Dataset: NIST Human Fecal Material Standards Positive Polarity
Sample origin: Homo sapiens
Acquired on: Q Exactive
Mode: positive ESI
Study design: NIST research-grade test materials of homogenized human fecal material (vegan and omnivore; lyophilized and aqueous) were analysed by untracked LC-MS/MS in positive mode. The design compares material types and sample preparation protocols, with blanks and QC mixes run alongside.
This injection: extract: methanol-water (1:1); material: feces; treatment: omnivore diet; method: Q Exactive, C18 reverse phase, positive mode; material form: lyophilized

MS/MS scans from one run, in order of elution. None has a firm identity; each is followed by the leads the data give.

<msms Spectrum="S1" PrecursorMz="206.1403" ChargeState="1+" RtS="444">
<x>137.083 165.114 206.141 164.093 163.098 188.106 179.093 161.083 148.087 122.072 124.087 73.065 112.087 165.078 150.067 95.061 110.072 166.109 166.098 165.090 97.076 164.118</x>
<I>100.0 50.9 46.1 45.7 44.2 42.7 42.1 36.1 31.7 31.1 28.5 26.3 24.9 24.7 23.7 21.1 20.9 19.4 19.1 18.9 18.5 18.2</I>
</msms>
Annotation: Mass differences fit C3H6 to 164.093, C2H7N to 161.083. Tentative composition C10H16N5+.

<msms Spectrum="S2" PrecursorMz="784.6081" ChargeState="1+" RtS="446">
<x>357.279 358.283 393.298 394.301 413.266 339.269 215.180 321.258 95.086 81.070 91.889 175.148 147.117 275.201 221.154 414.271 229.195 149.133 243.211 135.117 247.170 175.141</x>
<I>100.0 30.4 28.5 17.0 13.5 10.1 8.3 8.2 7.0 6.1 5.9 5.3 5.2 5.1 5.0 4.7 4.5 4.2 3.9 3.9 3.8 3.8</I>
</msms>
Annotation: Fragments with one fitting formula: 147.117 C11H15+, 95.086 C7H11+, 81.070 C6H9+.

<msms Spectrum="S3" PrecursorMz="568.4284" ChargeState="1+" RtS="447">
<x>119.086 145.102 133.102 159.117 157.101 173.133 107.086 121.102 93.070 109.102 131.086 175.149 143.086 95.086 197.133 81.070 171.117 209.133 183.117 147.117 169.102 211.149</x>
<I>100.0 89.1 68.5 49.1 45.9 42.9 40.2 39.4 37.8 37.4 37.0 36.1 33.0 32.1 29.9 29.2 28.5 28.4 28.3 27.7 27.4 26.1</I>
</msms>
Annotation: Fragments with one fitting formula: 159.117 C12H15+, 157.101 C12H13+, 145.102 C11H13+, 133.102 C10H13+, 119.086 C9H11+. Candidate ion formulas, none certain: C36H59NO2P+ (score 0.19, explains 100%).

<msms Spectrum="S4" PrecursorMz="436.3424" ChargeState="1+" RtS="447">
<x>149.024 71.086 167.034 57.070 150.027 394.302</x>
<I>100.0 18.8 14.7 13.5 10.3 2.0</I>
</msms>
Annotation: Likely formula C26H42O4 ([M+NH4]+, ion C26H46NO4+). Class: Benzene and substituted derivatives.
Ranked candidates for C26H42O4 [M+NH4]+: Dinonyl phthalate, CCCCCCCCCOC(=O)c1ccccc1C(=O)OCCCCCCCCC 11%; Octyl decyl phthalate, CCCCCCCCCCOC(=O)c1ccccc1C(=O)OCCCCCCCC 5%; 1-O-heptyl 2-O-undecyl benzene-1,2-dicarboxylate, CCCCCCCCCCCOC(=O)c1ccccc1C(=O)OCCCCCCC 4%; bis(2-ethylheptyl) benzene-1,2-dicarboxylate, CCCCCC(CC)COC(=O)c1ccccc1C(=O)OCC(CC)CCCCC 3%; none of these 77%

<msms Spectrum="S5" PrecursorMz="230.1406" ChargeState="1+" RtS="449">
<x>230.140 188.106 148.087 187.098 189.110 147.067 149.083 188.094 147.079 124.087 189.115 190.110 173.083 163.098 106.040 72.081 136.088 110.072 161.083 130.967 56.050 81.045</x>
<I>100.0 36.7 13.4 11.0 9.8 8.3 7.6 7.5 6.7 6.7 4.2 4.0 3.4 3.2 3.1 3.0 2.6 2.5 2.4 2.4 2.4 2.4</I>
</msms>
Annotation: Mass differences fit C3H6 to 188.094. Likely formula C12H15N5 ([M+H]+, ion C12H16N5+). This scan alone may not settle the call.

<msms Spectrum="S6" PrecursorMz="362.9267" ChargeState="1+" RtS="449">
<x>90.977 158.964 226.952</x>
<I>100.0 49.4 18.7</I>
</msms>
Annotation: Reads as inorganic or metal-containing ion.

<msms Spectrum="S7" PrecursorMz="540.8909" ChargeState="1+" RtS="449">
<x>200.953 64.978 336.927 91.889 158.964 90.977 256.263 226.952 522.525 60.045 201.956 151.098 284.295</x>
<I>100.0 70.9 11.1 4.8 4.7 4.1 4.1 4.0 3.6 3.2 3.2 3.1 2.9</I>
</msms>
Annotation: Reads as inorganic or metal-containing ion.

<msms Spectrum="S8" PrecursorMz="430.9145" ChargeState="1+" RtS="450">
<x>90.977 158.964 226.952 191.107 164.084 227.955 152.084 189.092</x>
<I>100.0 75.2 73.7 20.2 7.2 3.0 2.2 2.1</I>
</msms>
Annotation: Reads as salt cluster ion (C6H6O12Na7+).

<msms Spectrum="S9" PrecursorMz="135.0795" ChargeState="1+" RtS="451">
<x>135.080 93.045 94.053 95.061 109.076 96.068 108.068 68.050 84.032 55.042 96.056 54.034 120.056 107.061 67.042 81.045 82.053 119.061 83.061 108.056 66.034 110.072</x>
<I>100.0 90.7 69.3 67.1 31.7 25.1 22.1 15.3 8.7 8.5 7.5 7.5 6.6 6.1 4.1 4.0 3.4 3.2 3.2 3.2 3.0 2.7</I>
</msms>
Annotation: Mass differences fit HCN to 108.068. Fragments with one fitting formula: 120.056 C6H6N3+, 96.056 C4H6N3+, 95.061 C5H7N2+, 93.045 C5H5N2+, 68.050 C4H6N+.

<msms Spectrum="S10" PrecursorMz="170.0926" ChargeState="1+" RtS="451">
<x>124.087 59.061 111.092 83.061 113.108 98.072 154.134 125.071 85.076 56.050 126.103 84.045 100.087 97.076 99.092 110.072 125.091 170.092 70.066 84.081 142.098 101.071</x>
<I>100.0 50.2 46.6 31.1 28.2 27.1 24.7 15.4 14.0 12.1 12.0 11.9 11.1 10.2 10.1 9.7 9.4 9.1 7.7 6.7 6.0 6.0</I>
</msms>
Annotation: Mass differences fit CO2 to 126.103, CH3NO to 125.071, CH2O2 to 124.087. Likely formula C7H11N3O2 ([M+H]+, ion C7H12N3O2+).
Ranked candidates: 1-Methyl-L-histidine, Cn1cnc(CC(N)C(=O)O)c1 as [M+H]+ 6%; 3-methylhistidine, C[n+]1c[nH]cc1CC(N)C(=O)O as [M+H]+ 6%; 2-(1H-imidazol-5-ylmethylamino)propanoic acid, CC(NCc1cnc[nH]1)C(=O)O as [M+H]+ 4%; none of these 84%

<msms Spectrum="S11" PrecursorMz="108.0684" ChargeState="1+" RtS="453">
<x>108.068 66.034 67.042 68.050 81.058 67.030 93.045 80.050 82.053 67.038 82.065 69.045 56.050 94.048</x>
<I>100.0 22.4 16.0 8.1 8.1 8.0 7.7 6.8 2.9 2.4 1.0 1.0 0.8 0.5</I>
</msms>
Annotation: Mass differences fit HCN to 81.058. Fragments with one fitting formula: 93.045 C5H5N2+, 80.050 C5H6N+, 68.050 C4H6N+, 67.030 C3H3N2+, 66.034 C4H4N+.

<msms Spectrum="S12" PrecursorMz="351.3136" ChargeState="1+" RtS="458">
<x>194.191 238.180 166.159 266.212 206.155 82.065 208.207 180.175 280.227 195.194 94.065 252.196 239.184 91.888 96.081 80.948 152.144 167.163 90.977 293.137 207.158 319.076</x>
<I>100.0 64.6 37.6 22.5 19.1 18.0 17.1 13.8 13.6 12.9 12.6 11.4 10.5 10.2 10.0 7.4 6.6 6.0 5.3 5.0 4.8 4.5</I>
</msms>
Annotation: Fragments with one fitting formula: 166.159 C11H20N+, 152.144 C10H18N+, 96.081 C6H10N+, 94.065 C6H8N+, 82.065 C5H8N+.

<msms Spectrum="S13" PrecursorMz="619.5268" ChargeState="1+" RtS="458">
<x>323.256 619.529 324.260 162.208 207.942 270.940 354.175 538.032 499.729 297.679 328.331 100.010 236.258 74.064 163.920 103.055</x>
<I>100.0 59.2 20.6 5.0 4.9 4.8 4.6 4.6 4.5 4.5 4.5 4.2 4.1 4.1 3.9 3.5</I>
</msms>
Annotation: Tentatively dinonan-5-yl 10-hydroxynonadecanedioate, CCCCC(CCCC)OC(=O)CCCCCCCCC(O)CCCCCCCCC(=O)OC(CCCC)CCCC or a related isomer (C37H72O5, [M+Na]+). Class: Fatty Acyls. This ion alone may not settle the call.

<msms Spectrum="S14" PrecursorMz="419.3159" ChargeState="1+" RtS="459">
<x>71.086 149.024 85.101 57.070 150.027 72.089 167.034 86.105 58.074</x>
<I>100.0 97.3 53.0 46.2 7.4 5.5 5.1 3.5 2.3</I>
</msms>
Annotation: Fragments with one fitting formula: 85.101 C6H13+, 71.086 C5H11+, 57.070 C4H9+. Candidate ion formulas, none certain: C26H43O4+ (score 0.85, explains 67%). The first would be C26H42O4 as [M+H]+.

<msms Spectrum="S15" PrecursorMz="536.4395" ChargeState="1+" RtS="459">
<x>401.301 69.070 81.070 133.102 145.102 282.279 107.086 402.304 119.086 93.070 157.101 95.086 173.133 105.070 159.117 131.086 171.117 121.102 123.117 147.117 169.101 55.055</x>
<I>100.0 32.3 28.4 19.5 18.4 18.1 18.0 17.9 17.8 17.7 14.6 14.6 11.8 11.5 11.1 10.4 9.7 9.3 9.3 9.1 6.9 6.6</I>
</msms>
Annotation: Fragments with one fitting formula: 145.102 C11H13+, 133.102 C10H13+, 107.086 C8H11+, 81.070 C6H9+, 69.070 C5H9+.
